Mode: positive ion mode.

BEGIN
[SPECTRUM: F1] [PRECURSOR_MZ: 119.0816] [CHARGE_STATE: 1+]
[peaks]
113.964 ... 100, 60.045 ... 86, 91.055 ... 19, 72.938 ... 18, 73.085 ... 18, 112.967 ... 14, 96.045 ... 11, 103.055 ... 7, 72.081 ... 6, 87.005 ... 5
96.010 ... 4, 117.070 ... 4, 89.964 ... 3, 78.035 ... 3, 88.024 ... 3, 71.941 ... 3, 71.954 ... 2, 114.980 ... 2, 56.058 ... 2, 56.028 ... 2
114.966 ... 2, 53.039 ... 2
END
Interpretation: Best ion formula, uncertain: C4H11N2O2+. The call may need more than this one scan. Much of the strong signal is not assigned to this ion. Observed at 811 s.

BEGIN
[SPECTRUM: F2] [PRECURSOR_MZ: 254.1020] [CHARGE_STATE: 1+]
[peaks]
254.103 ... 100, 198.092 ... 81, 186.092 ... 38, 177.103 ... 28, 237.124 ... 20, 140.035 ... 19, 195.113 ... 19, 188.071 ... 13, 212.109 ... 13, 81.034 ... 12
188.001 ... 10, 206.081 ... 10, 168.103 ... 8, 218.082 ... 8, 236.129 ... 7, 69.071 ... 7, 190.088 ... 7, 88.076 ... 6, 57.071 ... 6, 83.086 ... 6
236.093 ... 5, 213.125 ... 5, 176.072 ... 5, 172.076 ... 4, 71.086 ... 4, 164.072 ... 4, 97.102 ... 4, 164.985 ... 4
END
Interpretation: Reads as calcium adduct ion (CaC7H19N4O2Na+). Estimated probability 0.55. Observed at 810 s.

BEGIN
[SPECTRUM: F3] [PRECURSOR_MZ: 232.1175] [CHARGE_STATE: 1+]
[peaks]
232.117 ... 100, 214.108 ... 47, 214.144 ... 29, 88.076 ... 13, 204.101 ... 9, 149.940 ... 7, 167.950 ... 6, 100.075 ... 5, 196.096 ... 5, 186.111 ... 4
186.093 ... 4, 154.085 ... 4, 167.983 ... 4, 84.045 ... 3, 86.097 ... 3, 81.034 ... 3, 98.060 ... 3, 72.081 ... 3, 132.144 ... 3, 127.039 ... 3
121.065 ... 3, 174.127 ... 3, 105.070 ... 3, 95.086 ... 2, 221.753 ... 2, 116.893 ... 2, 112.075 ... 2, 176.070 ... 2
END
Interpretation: Mass differences fit H2O to 214.108, 2 H2O to 196.096, C5H8O4 to 100.075. By mass alone: 105.070 C8H9+, 98.060 C5H8NO+, 95.086 C7H11+, 88.076 C4H10NO+, 86.097 C5H12N+, 84.045 C4H6NO+, 81.034 C5H5O+, 72.081 C4H10N+. Observed at 809 s.

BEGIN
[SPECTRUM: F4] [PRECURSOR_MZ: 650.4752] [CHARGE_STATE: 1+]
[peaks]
509.440 ... 100, 509.515 ... 78, 95.086 ... 53 "C7H11+", 184.074 ... 43 "C5H15NO4P+", 57.071 ... 40 "C4H9+", 71.086 ... 36 "C5H11+", 81.071 ... 34 "C6H9+", 508.512 ... 33 "C33H66NO2+", 109.102 ... 29 "C8H13+", 97.102 ... 28 "C7H13+"
83.086 ... 28 "C6H11+", 123.117 ... 24 "C9H15+", 69.071 ... 22 "C5H9+", 85.102 ... 21 "C6H13+", 211.206 ... 18 "C14H27O+", 111.117 ... 17 "C8H15+", 264.269 ... 17 "C18H34N+", 67.055 ... 13 "C5H7+", 137.133 ... 10 "C10H17+", 268.264 ... 9 "C17H34NO+"
55.055 ... 9 "C4H7+", 284.297 ... 8 "C18H38NO+", 86.097 ... 7 "C5H12N+", 254.245 ... 7, 225.222 ... 7 "C15H29O+", 104.107 ... 6 "C5H14NO+", 563.449 ... 6, 552.534 ... 6
END
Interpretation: Composition C34H69NO8P+; not identified further. Estimated probability 1.00. Observed at 809 s.

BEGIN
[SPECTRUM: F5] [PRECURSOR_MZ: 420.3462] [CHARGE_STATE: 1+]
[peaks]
298.311 ... 100 "C19H40NO+", 149.060 ... 84 "C9H9O2+", 420.351 ... 19 "C26H46NO3+ precursor", 162.076 ... 15, 307.073 ... 14, 155.011 ... 8, 279.077 ... 8, 57.071 ... 6 "C4H9+", 95.086 ... 6 "C7H11+", 140.034 ... 6 "C6H6NO3+"
306.143 ... 5, 71.086 ... 5 "C5H11+", 105.034 ... 4 "C7H5O+", 289.198 ... 4, 143.821 ... 4, 70.094 ... 3, 98.085 ... 3, 54.973 ... 3
END
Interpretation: Best ion formula, uncertain: C26H46NO3+. Estimated probability 0.60. Observed at 809 s.

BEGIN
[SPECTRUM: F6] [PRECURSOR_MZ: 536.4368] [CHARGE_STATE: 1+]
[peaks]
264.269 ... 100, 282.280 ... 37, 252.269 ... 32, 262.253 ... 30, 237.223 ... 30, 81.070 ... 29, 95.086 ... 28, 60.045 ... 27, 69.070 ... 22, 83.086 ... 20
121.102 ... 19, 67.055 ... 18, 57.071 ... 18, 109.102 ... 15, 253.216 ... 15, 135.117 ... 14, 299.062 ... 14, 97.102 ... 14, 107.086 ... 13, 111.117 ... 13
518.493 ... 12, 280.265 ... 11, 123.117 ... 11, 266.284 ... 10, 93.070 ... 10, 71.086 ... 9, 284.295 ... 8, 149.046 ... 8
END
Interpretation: By mass alone: 149.046 C6H5N4O+, 135.117 C10H15+, 123.117 C9H15+, 121.102 C9H13+, 111.117 C8H15+, 109.102 C8H13+, 107.086 C8H11+, 97.102 C7H13+, 95.086 C7H11+, 93.070 C7H9+, 83.086 C6H11+, 81.070 C6H9+, 71.086 C5H11+, 69.070 C5H9+, 67.055 C5H7+, 60.045 C2H6NO+, 57.071 C4H9+. Observed at 809 s.

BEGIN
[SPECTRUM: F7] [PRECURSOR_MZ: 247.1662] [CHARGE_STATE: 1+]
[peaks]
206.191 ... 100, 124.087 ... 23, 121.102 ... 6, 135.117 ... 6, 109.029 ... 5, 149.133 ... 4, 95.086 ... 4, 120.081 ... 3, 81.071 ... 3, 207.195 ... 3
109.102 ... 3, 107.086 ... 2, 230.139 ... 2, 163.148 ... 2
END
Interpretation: Best ion formula, uncertain: C12H19N6+. The call may need more than this one scan. Much of the strong signal is not assigned to this ion. Observed at 809 s.

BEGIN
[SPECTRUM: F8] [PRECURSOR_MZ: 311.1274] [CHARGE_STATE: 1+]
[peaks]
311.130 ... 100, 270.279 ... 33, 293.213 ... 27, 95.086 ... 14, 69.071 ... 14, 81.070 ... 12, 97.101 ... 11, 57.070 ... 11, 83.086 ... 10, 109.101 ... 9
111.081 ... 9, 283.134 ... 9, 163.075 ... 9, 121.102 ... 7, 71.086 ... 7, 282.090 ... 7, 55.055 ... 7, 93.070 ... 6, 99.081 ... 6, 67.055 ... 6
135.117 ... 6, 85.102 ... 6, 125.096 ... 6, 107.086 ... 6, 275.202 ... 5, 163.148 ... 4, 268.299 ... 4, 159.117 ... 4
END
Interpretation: Mass differences fit CO to 283.134. By mass alone: 159.117 C12H15+, 125.096 C8H13O+, 121.102 C9H13+, 111.081 C7H11O+, 109.101 C8H13+, 107.086 C8H11+, 99.081 C6H11O+, 97.101 C7H13+, 95.086 C7H11+, 93.070 C7H9+, 85.102 C6H13+, 83.086 C6H11+, 81.070 C6H9+, 71.086 C5H11+, 69.071 C5H9+, 67.055 C5H7+, 57.070 C4H9+, 55.055 C4H7+. Observed at 810 s.

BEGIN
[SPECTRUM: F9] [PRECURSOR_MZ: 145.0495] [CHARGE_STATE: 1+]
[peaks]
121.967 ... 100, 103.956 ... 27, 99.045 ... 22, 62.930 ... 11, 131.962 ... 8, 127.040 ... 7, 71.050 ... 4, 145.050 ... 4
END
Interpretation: Composition C6H9O4+; not identified further. Much of the strong signal is not assigned to this ion. Observed at 809 s.

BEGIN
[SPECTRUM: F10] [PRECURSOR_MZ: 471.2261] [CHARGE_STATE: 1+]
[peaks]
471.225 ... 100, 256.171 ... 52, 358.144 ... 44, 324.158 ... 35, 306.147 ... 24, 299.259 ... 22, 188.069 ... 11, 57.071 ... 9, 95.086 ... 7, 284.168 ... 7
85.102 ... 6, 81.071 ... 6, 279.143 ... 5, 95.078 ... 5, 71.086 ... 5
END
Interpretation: By mass alone: 95.086 C7H11+, 85.102 C6H13+, 81.071 C6H9+, 71.086 C5H11+, 57.071 C4H9+. Observed at 811 s.

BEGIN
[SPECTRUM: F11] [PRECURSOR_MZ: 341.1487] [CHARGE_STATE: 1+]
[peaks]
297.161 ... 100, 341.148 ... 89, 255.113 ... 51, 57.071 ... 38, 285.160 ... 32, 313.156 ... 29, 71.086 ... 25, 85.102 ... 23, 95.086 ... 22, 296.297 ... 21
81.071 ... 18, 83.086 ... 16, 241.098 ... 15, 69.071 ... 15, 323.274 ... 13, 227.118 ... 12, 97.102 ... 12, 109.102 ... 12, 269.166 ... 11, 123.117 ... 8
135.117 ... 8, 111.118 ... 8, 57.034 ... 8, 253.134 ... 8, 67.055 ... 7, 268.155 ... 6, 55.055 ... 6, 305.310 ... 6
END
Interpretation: Formula candidates: C19H21N2O4+, score 0.12. Mass differences fit CO to 313.156, CO2 to 297.161. By mass alone: 135.117 C10H15+, 123.117 C9H15+, 111.118 C8H15+, 109.102 C8H13+, 97.102 C7H13+, 95.086 C7H11+, 85.102 C6H13+, 83.086 C6H11+, 81.071 C6H9+, 71.086 C5H11+, 69.071 C5H9+, 67.055 C5H7+, 57.071 C4H9+, 57.034 C3H5O+, 55.055 C4H7+. Observed at 811 s.

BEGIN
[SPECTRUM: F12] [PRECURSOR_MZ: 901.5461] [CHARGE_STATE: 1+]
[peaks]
545.219 ... 100 "C33H29N4O4+", 605.242 ... 99 "C35H33N4O6+", 623.252 ... 89 "C35H35N4O7+", 573.216 ... 40 "C34H29N4O5+", 563.230 ... 30 "C33H31N4O5+", 595.258 ... 19 "C34H35N4O6+", 517.226 ... 17, 529.222 ... 15 "C30H31N3O6+•", 562.223 ... 15, 577.247 ... 14 "C34H33N4O5+"
535.234 ... 11, 622.243 ... 11 "C35H34N4O7+•", 873.554 ... 11 "C54H73N4O6+ (CO lost)", 69.071 ... 7 "C5H9+", 555.199 ... 7, 591.225 ... 7 "C34H31N4O6+", 184.074 ... 6, 83.086 ... 5 "C6H11+", 527.208 ... 4 "C32H31O7+", 97.102 ... 4
499.212 ... 4, 71.086 ... 3, 489.193 ... 3, 855.544 ... 3, 531.207 ... 3, 605.359 ... 2, 550.216 ... 2, 473.193 ... 2
END
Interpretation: Best ion formula, uncertain: C55H73N4O7+. Estimated probability 0.64. Observed at 810 s.
Ranked candidates for C55H72N4O7 [M+H]+: C=Cc1c(C)c2cc3nc(c4c5[nH]c(cc6nc(cc1[nH]2)C(C=O)=C6CC)c(C)c5C(=O)C4(O)C(=O)OC)C(CCC(=O)OCC=C(C)CCCC(C)CCCC(C)CCCC(C)C)C3C (43%); not listed (57%)

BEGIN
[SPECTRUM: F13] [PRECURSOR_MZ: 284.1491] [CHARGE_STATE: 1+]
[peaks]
256.170 ... 100, 233.900 ... 70, 137.060 ... 70 "C8H9O2+", 57.071 ... 50 "C4H9+", 88.077 ... 41 "C4H10NO+", 83.086 ... 35 "C6H11+", 69.070 ... 31 "C5H9+", 81.071 ... 28 "C6H9+", 95.086 ... 28 "C7H11+", 261.894 ... 28
116.972 ... 26, 71.086 ... 25 "C5H11+", 97.102 ... 20 "C7H13+", 215.891 ... 20, 238.880 ... 16, 243.885 ... 16, 200.108 ... 15 "C13H14NO+ (CH8O4 lost)", 67.055 ... 15 "C5H7+", 89.060 ... 14 "C4H9O2+", 242.118 ... 14
109.101 ... 14 "C8H13+", 195.113 ... 14, 254.285 ... 13, 135.118 ... 13 "C10H15+", 123.117 ... 12 "C9H15+", 232.901 ... 12, 85.102 ... 12 "C6H13+", 55.055 ... 11 "C4H7+"
END
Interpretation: Best ion formula, uncertain: C14H22NO5+. Estimated probability 0.56. Observed at 810 s.

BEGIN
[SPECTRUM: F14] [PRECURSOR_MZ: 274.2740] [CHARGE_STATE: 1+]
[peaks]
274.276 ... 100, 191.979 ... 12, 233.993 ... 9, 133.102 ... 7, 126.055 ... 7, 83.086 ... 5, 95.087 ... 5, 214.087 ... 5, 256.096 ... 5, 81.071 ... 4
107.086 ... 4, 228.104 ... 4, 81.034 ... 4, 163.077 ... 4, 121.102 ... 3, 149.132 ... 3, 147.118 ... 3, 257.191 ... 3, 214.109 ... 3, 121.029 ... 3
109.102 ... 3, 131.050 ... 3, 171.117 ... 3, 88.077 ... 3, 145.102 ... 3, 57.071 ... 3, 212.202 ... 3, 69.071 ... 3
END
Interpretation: Best ion formula, uncertain: C16H36NO2+. The call may need more than this one scan. Observed at 810 s.

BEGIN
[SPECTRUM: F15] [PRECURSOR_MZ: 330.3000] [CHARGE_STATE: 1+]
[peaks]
330.300 ... 100 "C19H40NO3+ precursor", 312.327 ... 75, 120.066 ... 66 "C4H10NO3+", 60.045 ... 62 "C2H6NO+", 74.061 ... 39 "C3H8NO+", 313.214 ... 33, 57.071 ... 25 "C4H9+", 284.296 ... 19 "C18H38NO+ (CH2O2 lost)", 86.097 ... 18 "C5H12N+", 71.086 ... 17 "C5H11+"
81.071 ... 16 "C6H9+", 95.086 ... 13 "C7H11+", 282.317 ... 11, 123.118 ... 10 "C9H15+", 85.102 ... 10 "C6H13+", 294.316 ... 9, 109.102 ... 8 "C8H13+", 88.076 ... 8 "C4H10NO+", 83.086 ... 7 "C6H11+", 202.108 ... 7
102.092 ... 7 "C5H12NO+", 69.071 ... 7 "C5H9+", 249.077 ... 6, 97.102 ... 6 "C7H13+", 106.087 ... 5 "C4H12NO2+", 102.055 ... 5 "C4H8NO2+", 67.055 ... 4 "C5H7+", 268.299 ... 4
END
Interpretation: Composition C19H40NO3+; not identified further. Estimated probability 1.00. Observed at 811 s.

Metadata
Source given for the study: cereal vinegar sediment (food)
MS platform: Q Exactive HF-X
Preparation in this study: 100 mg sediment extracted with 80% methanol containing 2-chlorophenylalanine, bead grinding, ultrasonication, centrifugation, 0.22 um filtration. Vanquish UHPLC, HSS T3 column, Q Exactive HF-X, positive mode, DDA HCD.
Run details: method: positive mode, HSS T3, Q Exactive HF-X; material: cereal vinegar sediment; extract: 80% methanol
Project: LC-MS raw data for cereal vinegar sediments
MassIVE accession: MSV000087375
